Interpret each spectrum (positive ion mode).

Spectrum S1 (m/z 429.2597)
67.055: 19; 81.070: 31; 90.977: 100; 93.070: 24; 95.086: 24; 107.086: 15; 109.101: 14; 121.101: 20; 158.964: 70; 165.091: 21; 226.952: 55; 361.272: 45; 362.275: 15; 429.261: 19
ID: By mass alone: 121.101 C9H13+, 109.101 C8H13+, 107.086 C8H11+, 95.086 C7H11+, 93.070 C7H9+, 81.070 C6H9+, 67.055 C5H7+. It comes off at 6.3 min.

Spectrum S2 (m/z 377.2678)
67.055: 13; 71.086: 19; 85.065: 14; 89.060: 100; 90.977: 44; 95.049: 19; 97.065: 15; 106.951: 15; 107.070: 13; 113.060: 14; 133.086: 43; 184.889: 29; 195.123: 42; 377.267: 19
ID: By mass alone: 133.086 C6H13O3+, 113.060 C6H9O2+, 97.065 C6H9O+, 95.049 C6H7O+, 89.060 C4H9O2+, 85.065 C5H9O+, 71.086 C5H11+, 67.055 C5H7+. It comes off at 6.4 min.

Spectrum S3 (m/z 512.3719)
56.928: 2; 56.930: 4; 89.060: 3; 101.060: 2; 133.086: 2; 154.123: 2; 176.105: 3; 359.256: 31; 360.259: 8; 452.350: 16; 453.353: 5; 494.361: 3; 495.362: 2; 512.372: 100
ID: Best ion formula, uncertain: C30H51NNaO4+. This ion alone may not settle the call. Estimated probability 0.90. It comes off at 6.4 min.

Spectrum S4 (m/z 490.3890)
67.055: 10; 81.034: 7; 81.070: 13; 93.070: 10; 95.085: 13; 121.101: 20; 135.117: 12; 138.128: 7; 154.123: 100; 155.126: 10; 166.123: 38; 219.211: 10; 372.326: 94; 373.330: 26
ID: Fragments: 372.326 C25H42NO+, 166.123 C10H16NO+, 154.123 C9H16NO+, 121.101 C9H13+. Likely formula C30H51NO4 ([M+H]+, ion C30H52NO4+). Estimated probability 0.70. It comes off at 6.4 min.

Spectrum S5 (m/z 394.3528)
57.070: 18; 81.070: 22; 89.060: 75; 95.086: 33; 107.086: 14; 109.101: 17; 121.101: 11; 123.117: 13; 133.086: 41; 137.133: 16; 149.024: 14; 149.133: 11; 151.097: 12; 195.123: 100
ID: Fragments: 195.123 C8H19O5+, 137.133 C10H17+, 109.101 C8H13+, 95.086 C7H11+, 81.070 C6H9+, 57.070 C4H9+. Best ion formula, uncertain: C21H48NO5+. Estimated probability 0.56. It comes off at 6.5 min.
Possible structures for C21H44O5 [M+NH4]+ (probability): 2-[2-[2-(2-tridecoxyethoxy)ethoxy]ethoxy]ethanol, CCCCCCCCCCCCCOCCOCCOCCOCCO: 0.39 | something else: 0.61

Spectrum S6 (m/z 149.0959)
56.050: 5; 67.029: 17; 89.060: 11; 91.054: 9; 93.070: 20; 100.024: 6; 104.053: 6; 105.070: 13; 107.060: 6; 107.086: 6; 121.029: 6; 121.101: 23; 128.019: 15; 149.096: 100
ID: The ion is C10H13O+. It comes off at 6.6 min.

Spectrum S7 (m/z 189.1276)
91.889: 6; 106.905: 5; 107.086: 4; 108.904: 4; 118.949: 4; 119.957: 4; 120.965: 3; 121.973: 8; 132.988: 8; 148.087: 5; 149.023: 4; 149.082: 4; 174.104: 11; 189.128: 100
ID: Best ion formula, uncertain: C13H17O+. This spectrum alone may not be enough to confirm it. It comes off at 6.6 min.

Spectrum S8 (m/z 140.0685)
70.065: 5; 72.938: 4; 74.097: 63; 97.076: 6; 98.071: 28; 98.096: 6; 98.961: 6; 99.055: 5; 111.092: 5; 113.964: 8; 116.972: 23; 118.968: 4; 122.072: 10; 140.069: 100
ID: By mass alone: 99.055 C4H7N2O+, 98.071 C4H8N3+, 70.065 C4H8N+. It comes off at 6.7 min.

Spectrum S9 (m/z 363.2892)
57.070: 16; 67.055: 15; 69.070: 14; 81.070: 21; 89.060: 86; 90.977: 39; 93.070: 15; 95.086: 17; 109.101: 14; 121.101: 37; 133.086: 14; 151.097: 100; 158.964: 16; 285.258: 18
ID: Best ion formula, uncertain: C23H39O3+. This ion alone may not settle the call. Estimated probability 0.84. It comes off at 6.7 min.

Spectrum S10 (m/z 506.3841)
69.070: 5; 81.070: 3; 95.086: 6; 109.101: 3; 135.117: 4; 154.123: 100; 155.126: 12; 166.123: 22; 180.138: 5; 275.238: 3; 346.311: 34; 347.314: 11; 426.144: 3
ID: Fragments: 346.311 C23H40NO+, 166.123 C10H16NO+, 154.123 C9H16NO+, 95.086 C7H11+. Best ion formula, uncertain: C30H52NO5+. Estimated probability 0.83. It comes off at 6.8 min.

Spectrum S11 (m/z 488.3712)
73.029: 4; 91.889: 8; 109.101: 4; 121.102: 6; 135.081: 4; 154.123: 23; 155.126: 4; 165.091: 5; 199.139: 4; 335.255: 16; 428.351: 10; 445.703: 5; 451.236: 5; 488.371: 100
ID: Mass differences fit C2H4O2 to 428.351. By mass alone: 154.123 C9H16NO+, 121.102 C9H13+, 109.101 C8H13+, 73.029 C3H5O2+. It comes off at 6.8 min.

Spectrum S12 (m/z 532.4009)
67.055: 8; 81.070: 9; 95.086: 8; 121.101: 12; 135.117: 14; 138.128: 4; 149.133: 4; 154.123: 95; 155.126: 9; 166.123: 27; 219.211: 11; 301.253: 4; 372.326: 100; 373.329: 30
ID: Likely formula C32H53NO5 ([M+H]+, ion C32H54NO5+). Estimated probability 0.87. It comes off at 6.8 min.

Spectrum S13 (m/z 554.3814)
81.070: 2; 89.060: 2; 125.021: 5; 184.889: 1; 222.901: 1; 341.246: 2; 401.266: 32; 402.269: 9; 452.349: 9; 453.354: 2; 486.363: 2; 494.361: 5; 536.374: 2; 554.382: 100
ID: Likely formula C32H53NO5 ([M+Na]+, ion C32H53NNaO5+). This ion alone may not settle the call. Estimated probability 0.81. It comes off at 6.8 min.

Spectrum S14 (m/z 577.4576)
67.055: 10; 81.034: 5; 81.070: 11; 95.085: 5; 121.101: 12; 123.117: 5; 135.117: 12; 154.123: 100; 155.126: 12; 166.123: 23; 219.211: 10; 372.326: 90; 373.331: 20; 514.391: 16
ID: Best ion formula, uncertain: C34H61N2O5+. Estimated probability 0.74. It comes off at 6.8 min.

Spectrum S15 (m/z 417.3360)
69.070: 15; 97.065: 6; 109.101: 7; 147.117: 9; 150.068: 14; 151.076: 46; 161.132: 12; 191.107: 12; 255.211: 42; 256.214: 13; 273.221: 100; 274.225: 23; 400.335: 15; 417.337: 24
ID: [M+H]+ of C27H44O3; probably Tigogenin, CC1CCC2(OC1)OC1CC3C4CCC5CC(O)CCC5(C)C4CCC3(C)C1C2C or a near isomer. Estimated probability 0.71. It comes off at 6.9 min.
Possible structures for C27H44O3 [M+H]+ (probability): Tigogenin, CC1CCC2(OC1)OC1CC3C4CCC5CC(O)CCC5(C)C4CCC3(C)C1C2C: 0.36 | CC1CCC2(OC1)OC1CC3C4CCC5CCC(O)CC5(C)C4CCC3(C)C1C2C: 0.21 | CC1CCC2(OC1)OC1CC3C4CCC5CCCCC5(C)C4CC(O)C3(C)C1C2C: 0.07 | CC1=C(CCC(C)CO)OC2CC3C4CCC5CC(O)CCC5(C)C4CCC3(C)C12: 0.06 | something else: 0.30

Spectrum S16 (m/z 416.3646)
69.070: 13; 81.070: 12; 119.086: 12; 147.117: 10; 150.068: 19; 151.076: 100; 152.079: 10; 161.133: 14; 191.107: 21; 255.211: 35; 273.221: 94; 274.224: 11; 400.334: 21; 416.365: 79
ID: By mass alone: 161.133 C12H17+, 151.076 C9H11O2+, 147.117 C11H15+, 119.086 C9H11+, 81.070 C6H9+, 69.070 C5H9+. It comes off at 7.0 min.

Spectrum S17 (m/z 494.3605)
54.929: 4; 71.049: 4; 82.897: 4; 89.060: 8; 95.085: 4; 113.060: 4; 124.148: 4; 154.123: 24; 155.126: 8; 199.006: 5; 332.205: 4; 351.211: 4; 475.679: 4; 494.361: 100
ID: By mass alone: 154.123 C9H16NO+, 113.060 C6H9O2+, 95.085 C7H11+, 89.060 C4H9O2+, 71.049 C4H7O+. It comes off at 7.0 min.

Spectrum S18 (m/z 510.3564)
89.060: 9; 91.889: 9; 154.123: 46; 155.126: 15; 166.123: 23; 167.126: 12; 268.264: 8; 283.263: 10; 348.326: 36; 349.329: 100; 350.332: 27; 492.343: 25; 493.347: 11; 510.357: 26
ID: By mass alone: 166.123 C10H16NO+, 154.123 C9H16NO+, 89.060 C4H9O2+. It comes off at 7.1 min.

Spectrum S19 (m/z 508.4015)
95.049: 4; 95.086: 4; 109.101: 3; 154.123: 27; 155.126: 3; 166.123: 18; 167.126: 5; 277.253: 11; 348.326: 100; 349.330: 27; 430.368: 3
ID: Main product ions: 348.326 C23H42NO+, 277.253 C19H33O+, 166.123 C10H16NO+, 154.123 C9H16NO+. Best ion formula, uncertain: C30H54NO5+. Estimated probability 0.73. It comes off at 7.1 min.

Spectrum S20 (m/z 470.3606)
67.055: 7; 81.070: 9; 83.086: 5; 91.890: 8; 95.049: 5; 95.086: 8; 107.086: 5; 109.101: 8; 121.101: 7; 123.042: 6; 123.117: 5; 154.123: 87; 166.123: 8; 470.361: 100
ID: By mass alone: 166.123 C10H16NO+, 154.123 C9H16NO+, 121.101 C9H13+, 109.101 C8H13+, 107.086 C8H11+, 95.086 C7H11+, 81.070 C6H9+, 67.055 C5H7+. It comes off at 7.2 min.

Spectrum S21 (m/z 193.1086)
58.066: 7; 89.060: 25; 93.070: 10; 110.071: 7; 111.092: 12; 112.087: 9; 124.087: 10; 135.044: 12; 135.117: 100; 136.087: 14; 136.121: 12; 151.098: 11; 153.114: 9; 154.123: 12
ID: The ion is C9H13N4O+. This ion alone may not settle the call. Some main peaks are unassigned, so the spectrum may be mixed. It comes off at 7.3 min.

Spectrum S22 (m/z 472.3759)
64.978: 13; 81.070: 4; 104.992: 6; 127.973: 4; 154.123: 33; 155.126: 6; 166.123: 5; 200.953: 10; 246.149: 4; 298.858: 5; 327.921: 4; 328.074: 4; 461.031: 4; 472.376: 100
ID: By mass alone: 166.123 C10H16NO+, 154.123 C9H16NO+, 81.070 C6H9+. It comes off at 7.4 min.

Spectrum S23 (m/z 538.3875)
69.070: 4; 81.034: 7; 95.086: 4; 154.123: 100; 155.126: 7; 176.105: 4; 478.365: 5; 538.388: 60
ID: Ranked ion formulas (unconfirmed): C27H57NO7P+ (90% of fragment height); C34H52NO4+ (85% of fragment height). If right, neutral C27H56NO7P, [M+H]+. By mass alone: 154.123 C9H16NO+, 81.034 C5H5O+. It comes off at 7.4 min.

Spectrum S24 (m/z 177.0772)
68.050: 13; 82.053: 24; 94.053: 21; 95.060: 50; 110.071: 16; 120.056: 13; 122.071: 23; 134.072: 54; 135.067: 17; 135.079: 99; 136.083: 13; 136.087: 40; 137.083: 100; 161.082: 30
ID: Best ion formula, uncertain: C8H9N4O+. Estimated probability 0.85. It comes off at 7.5 min.

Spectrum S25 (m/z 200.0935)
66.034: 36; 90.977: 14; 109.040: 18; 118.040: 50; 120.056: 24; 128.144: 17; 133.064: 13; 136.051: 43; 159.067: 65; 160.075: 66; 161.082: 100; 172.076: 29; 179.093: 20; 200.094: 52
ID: Best ion formula, uncertain: C10H10N5+. This spectrum alone may not be enough to confirm it. Estimated probability 0.78. It comes off at 7.5 min.

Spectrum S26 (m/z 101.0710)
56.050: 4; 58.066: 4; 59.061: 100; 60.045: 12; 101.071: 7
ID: Likely formula C4H8N2O ([M+H]+, ion C4H9N2O+). Estimated probability 0.80. It comes off at 7.5 min.

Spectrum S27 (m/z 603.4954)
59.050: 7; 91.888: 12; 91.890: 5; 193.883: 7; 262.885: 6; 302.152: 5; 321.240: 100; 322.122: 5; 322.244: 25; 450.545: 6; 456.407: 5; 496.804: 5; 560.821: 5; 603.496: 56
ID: Likely formula C36H68O5 ([M+Na]+, ion C36H68NaO5+). This ion alone may not settle the call. Estimated probability 0.82. It comes off at 7.5 min.

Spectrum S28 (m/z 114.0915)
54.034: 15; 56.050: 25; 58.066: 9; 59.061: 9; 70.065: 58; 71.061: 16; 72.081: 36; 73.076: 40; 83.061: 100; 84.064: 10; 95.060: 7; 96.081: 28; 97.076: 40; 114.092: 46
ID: Likely formula C6H11NO ([M+H]+, ion C6H12NO+). It comes off at 7.6 min.

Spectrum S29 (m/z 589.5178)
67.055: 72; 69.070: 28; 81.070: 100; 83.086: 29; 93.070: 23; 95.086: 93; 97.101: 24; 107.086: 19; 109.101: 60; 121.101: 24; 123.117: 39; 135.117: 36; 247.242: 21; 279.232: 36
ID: Likely formula C38H70O5 ([M+H-H2O]+, ion C38H69O4+). Likely class: Glycerolipids. Estimated probability 0.86. It comes off at 8.0 min.

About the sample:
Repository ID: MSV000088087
